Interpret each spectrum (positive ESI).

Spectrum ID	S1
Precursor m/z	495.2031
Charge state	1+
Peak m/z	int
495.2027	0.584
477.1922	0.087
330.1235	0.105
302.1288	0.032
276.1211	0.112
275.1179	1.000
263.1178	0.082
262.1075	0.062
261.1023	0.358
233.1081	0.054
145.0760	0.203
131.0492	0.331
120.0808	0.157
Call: C29H27N4O4+; most likely C29H26N4O4 as [M+H]+. No structure assigned. Class: Carboxylic acids and derivatives. Confidence 0.88. Observed at 5.0 min.
Peaks: 120.0808: C8H10N+ | 131.0492: C9H7O+ | 145.0760: C9H9N2+ | 233.1081: C16H13N2+ | 261.1023: C17H13N2O+ | 263.1178: C17H15N2O+ | 275.1179: C18H15N2O+ | 330.1235: C20H16N3O2+ | 477.1922: C29H25N4O3+ | 495.2027: C29H27N4O4+ (precursor)

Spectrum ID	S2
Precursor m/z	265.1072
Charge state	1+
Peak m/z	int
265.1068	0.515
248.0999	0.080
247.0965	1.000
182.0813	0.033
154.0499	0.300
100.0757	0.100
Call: C14H17O5+; most likely C14H16O5 as [M+H]+. No structure assigned. This scan alone may not settle the call. Confidence 0.83. Observed at 5.1 min.
Peaks: 247.0965: C14H15O4+ | 265.1068: C14H17O5+ (precursor)
Ranked candidates for C14H16O5 [M+H]+: CC=CC=CC(=O)C1=C(O)C(C)=C(O)C(C)(O)C1=O: 25% | epoxysorbicillinol, CC=CC=CC(=O)C12OC1C(C)(O)C(=O)C(C)=C2O: 11% | CC1=C(O)C(C(=O)C=CC=CCO)=CC(C)(O)C1=O: 4% | other: 60%

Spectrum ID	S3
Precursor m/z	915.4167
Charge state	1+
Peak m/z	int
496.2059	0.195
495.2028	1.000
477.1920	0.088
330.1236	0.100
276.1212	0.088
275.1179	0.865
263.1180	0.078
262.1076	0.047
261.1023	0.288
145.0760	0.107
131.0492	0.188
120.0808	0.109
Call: Fragments with one fitting formula: 145.0760 C9H9N2+, 120.0808 C8H10N+. Observed at 5.1 min.

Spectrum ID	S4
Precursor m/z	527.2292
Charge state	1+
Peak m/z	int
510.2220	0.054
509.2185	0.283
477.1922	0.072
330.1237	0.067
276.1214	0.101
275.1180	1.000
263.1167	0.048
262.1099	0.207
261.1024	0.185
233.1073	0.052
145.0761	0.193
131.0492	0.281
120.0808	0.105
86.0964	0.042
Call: Losses from the precursor: H2O to 509.2185. Fragments with one fitting formula: 145.0761 C9H9N2+, 120.0808 C8H10N+. Candidate ion formulas, none certain: C30H31N4O5+ (score 0.44, explains 93%). Observed at 5.0 min.

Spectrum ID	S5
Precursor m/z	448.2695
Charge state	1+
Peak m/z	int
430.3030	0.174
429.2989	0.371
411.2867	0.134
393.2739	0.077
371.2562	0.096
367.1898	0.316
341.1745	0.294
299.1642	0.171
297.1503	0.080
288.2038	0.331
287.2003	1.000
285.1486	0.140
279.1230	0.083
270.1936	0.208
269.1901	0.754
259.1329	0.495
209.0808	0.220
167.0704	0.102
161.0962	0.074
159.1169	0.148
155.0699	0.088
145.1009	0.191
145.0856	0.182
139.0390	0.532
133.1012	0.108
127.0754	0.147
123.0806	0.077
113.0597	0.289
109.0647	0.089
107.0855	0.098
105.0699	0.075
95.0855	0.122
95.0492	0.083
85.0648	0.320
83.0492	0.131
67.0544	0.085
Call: Best ion formula, uncertain: C25H38NO6+. Confidence 0.89. Observed at 5.0 min.
Peaks: 67.0544: C5H7+ | 83.0492: C5H7O+ | 85.0648: C5H9O+ | 95.0492: C6H7O+ | 95.0855: C7H11+ | 105.0699: C8H9+ | 107.0855: C8H11+ | 109.0647: C7H9O+ | 113.0597: C6H9O2+ | 123.0806: C8H11O+ | 127.0754: C7H11O2+ | 133.1012: C10H13+ | 139.0390: C7H7O3+ | 145.0856: C7H13O3+ | 145.1009: C11H13+ | 155.0699: C8H11O3+ | 159.1169: C12H15+ | 161.0962: C11H13O+ | 167.0704: C9H11O3+ | 209.0808: C11H13O4+ | 259.1329: C16H19O3+ | 269.1901: C19H25O+ | 279.1230: C15H19O5+ | 285.1486: C18H21O3+ | 287.2003: C19H27O2+ | 299.1642: C19H23O3+ | 367.1898: C23H27O4+
Ranked candidates for C25H34O6 [M+NH4]+: COC(=O)C12CCCC(C)(C)C1CCc1cc(C(C)C)c(OC(C)=O)c(OC(C)=O)c12: 14% | other: 86%

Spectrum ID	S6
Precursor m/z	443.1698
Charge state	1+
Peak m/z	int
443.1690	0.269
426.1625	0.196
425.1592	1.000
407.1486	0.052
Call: C24H27O8+; most likely C24H26O8 as [M+H]+. No structure assigned. Confidence 0.77. Observed at 4.9 min.
Peaks: 407.1486: C24H23O6+ | 425.1592: C24H25O7+ | 443.1690: C24H27O8+ (precursor)

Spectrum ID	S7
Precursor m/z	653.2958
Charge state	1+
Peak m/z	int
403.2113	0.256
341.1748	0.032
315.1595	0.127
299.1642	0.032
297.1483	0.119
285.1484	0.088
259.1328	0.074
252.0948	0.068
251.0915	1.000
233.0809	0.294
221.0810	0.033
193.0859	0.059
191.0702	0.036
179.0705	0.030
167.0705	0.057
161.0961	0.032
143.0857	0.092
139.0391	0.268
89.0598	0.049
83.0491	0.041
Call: Best ion formula, uncertain: C36H45O11+. Confidence 0.50. Observed at 5.1 min.
Peaks: 83.0491: C5H7O+ | 89.0598: C4H9O2+ | 139.0391: C7H7O3+ | 143.0857: C11H11+ | 167.0705: C9H11O3+ | 193.0859: C11H13O3+ | 233.0809: C13H13O4+ | 251.0915: C13H15O5+ | 259.1328: C16H19O3+ | 285.1484: C18H21O3+ | 297.1483: C19H21O3+ | 315.1595: C19H23O4+ | 403.2113: C23H31O6+

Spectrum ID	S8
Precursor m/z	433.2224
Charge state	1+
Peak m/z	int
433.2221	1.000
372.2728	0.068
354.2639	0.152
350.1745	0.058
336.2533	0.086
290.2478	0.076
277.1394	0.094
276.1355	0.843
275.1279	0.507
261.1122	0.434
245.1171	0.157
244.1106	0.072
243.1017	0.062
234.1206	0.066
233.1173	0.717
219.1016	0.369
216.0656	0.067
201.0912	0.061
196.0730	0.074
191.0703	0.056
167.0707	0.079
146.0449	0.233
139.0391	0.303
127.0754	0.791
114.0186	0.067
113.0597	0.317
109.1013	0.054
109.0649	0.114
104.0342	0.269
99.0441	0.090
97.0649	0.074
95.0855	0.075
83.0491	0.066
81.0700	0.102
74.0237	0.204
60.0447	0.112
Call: C24H33O7+; most likely C24H32O7 as [M+H]+. No structure assigned. Confidence 0.80. Observed at 5.1 min.
Peaks: 81.0700: C6H9+ | 83.0491: C5H7O+ | 95.0855: C7H11+ | 97.0649: C6H9O+ | 99.0441: C5H7O2+ | 109.0649: C7H9O+ | 109.1013: C8H13+ | 113.0597: C6H9O2+ | 127.0754: C7H11O2+ | 139.0391: C7H7O3+ | 167.0707: C9H11O3+ | 191.0703: C11H11O3+ | 201.0912: C13H13O2+ | 219.1016: C13H15O3+ | 233.1173: C14H17O3+ | 243.1017: C15H15O3+ | 245.1171: C15H17O3+ | 261.1122: C15H17O4+ | 275.1279: C16H19O4+ | 276.1355: C16H20O4+• | 433.2221: C24H33O7+ (precursor)

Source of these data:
Study organism: Alternaria
Instrument: Q Exactive
Sample metadata: extract: ethyl acetate; material: fungal culture extract; time: 3 weeks; method: C18 reverse phase, positive ESI, Q Exactive
Data set: Chemical and Genetic Fungal Diversity
Tags: LCMS, ALTERNARIA
